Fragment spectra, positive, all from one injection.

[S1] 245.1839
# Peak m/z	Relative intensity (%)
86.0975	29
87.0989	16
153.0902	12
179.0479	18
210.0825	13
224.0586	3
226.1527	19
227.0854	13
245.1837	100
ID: Ion formula C12H25N2O3+; adduct and structure open. This scan alone may not settle the call. Elutes at 2.2 min.

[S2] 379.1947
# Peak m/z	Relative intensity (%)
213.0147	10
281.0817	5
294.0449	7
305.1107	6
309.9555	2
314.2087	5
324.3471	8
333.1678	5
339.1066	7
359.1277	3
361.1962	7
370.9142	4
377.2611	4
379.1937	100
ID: Ion formula probably C15H32NaO9+. Another ion of the same compound would help confirm this. Elutes at 2.3 min.

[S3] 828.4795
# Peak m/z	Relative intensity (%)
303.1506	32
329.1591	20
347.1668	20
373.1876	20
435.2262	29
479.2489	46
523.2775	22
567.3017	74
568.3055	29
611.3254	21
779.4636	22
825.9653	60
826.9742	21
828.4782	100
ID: No annotation. Elutes at 3.0 min.

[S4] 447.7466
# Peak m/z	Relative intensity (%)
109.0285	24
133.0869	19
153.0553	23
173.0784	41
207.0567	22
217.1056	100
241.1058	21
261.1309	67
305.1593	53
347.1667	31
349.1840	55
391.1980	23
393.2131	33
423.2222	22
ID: Unknown. Elutes at 3.0 min.

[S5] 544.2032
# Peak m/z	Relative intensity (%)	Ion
153.0552	6	C8H9O3+
181.0497	100	C9H9O4+
185.0809	19	C9H13O4+
199.0605	7	C9H11O5+
325.0918	9	C15H17O8+
337.1069	11
343.1028	28	C15H19O9+
498.4835	4
527.1739	7	C24H31O13+ (loss of NH3)
ID: Tentatively COc1cc(C(=O)OCC2OC(Oc3cc(OC)c(OC)c(OC)c3)C(O)C(O)C2O)cc(OC)c1O or a related isomer (C24H30O13, [M+NH4]+). Class: Tannins. Elutes at 3.3 min.
Candidates for C24H30O13 [M+NH4]+, with the chance of each: COc1cc(C(=O)OCC2OC(Oc3cc(OC)c(OC)c(OC)c3)C(O)C(O)C2O)cc(OC)c1O 38%; none of these 62%

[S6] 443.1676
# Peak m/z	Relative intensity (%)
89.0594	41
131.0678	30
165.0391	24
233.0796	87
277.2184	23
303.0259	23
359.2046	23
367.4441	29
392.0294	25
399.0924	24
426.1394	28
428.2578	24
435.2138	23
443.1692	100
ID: Ion formula C22H28NaO8+; adduct and structure open. This scan alone may not settle the call. Much of the strong signal is not assigned to this ion. Elutes at 3.3 min.

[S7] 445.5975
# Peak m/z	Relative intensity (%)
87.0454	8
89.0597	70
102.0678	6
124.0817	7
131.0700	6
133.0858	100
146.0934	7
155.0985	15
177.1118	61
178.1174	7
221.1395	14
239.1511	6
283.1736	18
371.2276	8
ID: Fragments with one fitting formula: 89.0597 C4H9O2+, 87.0454 C4H7O2+. Possible markers: 89.0597 (polyethylene glycol unit). Elutes at 3.7 min.

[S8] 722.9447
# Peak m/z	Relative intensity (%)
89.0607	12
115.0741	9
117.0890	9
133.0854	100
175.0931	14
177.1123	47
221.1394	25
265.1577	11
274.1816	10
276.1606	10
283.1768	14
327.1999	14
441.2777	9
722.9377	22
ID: Fragments with one fitting formula: 89.0607 C4H9O2+. Elutes at 3.8 min.

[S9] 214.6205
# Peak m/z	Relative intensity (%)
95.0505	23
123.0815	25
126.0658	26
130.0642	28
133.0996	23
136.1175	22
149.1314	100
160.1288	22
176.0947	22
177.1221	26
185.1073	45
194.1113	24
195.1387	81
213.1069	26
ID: Not annotated. Elutes at 4.2 min.

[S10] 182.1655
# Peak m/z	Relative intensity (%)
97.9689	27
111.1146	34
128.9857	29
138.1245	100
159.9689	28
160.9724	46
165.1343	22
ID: Ion formula probably C10H20N3+. Another ion of the same compound would help confirm this. Much of the strong signal is not assigned to this ion. Elutes at 4.3 min.

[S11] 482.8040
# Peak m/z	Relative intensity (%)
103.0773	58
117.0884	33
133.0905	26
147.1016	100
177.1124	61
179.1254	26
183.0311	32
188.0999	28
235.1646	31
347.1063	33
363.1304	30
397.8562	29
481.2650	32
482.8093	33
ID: Fragments with one fitting formula: 103.0773 C5H11O2+. Elutes at 4.3 min.

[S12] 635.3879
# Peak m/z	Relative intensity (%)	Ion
89.0622	27
103.0741	73	C5H11O2+
104.0751	20
117.0915	68	C6H13O2+
133.0856	100	C6H13O3+
147.1023	97	C7H15O3+
161.1171	50	C8H17O3+
187.0793	24
191.1240	23
231.1363	21	C15H19O2+
235.1523	28	C11H23O5+
283.1703	25	C19H23O2+
399.2833	20
465.2587	36
ID: [M+H]+ of C28H58O15; best candidate, uncertain: HO-PEG14-OH, OCCOCCOCCOCCOCCOCCOCCOCCOCCOCCOCCOCCOCCOCCO. Elutes at 4.6 min.
Candidates for C28H58O15 [M+H]+, with the chance of each: HO-PEG14-OH, OCCOCCOCCOCCOCCOCCOCCOCCOCCOCCOCCOCCOCCOCCO 51%; none of these 49%

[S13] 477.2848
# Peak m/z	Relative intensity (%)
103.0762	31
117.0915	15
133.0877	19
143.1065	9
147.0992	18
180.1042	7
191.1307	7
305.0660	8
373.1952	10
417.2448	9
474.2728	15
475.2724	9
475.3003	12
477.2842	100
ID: Unknown. Elutes at 4.7 min.

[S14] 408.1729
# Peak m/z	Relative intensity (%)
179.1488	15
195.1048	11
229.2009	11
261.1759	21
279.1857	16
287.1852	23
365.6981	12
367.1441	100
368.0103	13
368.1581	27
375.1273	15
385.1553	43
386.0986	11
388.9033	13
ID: No annotation. Elutes at 5.8 min.

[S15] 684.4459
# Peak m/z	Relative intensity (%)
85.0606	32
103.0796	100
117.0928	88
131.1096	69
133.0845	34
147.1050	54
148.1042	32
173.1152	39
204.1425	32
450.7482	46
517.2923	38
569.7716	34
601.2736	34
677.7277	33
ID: Fragments with one fitting formula: 117.0928 C6H13O2+. Elutes at 5.9 min.

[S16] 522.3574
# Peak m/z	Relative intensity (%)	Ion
184.0717	100	C5H15NO4P+
206.1482	8
209.1497	10
229.9212	13
251.1526	9
314.2314	12	C17H32NO4+
339.3003	10
466.2273	9
498.5027	17
507.4946	44
516.4909	12
518.9940	9
520.2984	9
522.3535	64	precursor
ID: Ion formula probably C26H53NO7P+. Class: Glycerophospholipids. Elutes at 6.0 min.

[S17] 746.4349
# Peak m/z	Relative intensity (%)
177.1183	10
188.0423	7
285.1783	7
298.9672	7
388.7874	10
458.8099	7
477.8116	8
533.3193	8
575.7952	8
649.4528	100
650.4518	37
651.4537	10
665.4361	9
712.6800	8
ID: Ranked ion formulas (unconfirmed): C34H68NO14S+, score 0.09. Elutes at 6.4 min.

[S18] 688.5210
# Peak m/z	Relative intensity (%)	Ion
133.0874	4	C6H13O3+
133.1031	4	C10H13+
177.1131	9	C8H17O4+
214.2279	4
283.1683	5	C19H23O2+
297.2363	5
301.2967	4
371.2309	4
450.2556	4
549.8177	4
654.8769	4
671.4875	6	C34H71O12+ (loss of NH3)
685.4279	4
688.5198	100	precursor
ID: Ion formula probably C34H74NO12+. Elutes at 6.6 min.

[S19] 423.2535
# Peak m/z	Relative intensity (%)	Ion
162.9809	9	C4H4O5P+
165.0964	6
180.9880	100	C4H6O6P+
199.0035	22
255.0712	7
266.1488	8
293.1219	20
294.1846	9
311.1358	7
329.1989	11
349.1819	11	C16H30O6P+ (loss of C4H10O)
367.1830	25
371.8873	6
423.2534	38	precursor
ID: Likely dibutyl 2-dibutoxyphosphorylbutanedioate, CCCCOC(=O)CC(C(=O)OCCCC)P(=O)(OCCCC)OCCCC (C20H39O7P, [M+H]+). This scan alone may not settle the call. Elutes at 6.7 min.
Candidates for C20H39O7P [M+H]+, with the chance of each: dibutyl 2-dibutoxyphosphorylbutanedioate, CCCCOC(=O)CC(C(=O)OCCCC)P(=O)(OCCCC)OCCCC 71%; none of these 29%

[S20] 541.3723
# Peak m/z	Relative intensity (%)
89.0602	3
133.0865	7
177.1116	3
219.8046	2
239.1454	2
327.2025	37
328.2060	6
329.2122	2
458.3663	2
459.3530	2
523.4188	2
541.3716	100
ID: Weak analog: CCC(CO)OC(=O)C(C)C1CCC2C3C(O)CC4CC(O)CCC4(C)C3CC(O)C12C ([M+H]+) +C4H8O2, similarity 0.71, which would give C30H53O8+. Fragments with one fitting formula: 89.0602 C4H9O2+. Elutes at 7.2 min.

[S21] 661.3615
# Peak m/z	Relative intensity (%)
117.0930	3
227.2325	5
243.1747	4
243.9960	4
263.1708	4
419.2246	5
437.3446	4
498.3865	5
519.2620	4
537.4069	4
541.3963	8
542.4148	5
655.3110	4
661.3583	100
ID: Fragments with one fitting formula: 117.0930 C6H13O2+. Elutes at 7.5 min.

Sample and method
Species: Homo sapiens
Instrument: maXis
Preparation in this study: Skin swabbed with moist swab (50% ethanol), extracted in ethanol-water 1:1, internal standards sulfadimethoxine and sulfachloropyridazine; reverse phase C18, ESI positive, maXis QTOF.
Sample metadata: extract: ethanol-water 1:1; material: facial skin swab; clinical group: healthy; method: C18 reverse phase, ESI positive, maXis
Data set: Shiseido skin samples
Tags: skin, beauty products
